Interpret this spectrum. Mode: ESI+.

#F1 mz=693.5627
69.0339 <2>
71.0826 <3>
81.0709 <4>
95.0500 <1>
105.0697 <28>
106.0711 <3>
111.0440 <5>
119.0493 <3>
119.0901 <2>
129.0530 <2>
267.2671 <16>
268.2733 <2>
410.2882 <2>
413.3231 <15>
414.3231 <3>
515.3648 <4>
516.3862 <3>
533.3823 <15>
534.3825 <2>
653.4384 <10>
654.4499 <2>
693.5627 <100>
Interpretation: Small ions: 105.0697 C8H9+, 95.0500 C6H7O+, 81.0709 C6H9+. RT = 3.2 min

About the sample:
Sample origin: Antarctic bacteria
Instrument: Agilent QTOF
Preparation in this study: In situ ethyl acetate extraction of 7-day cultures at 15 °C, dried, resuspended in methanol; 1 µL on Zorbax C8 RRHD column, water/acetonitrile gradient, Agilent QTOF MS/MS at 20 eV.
Treatment: untreated control
Medium: IMA
Title: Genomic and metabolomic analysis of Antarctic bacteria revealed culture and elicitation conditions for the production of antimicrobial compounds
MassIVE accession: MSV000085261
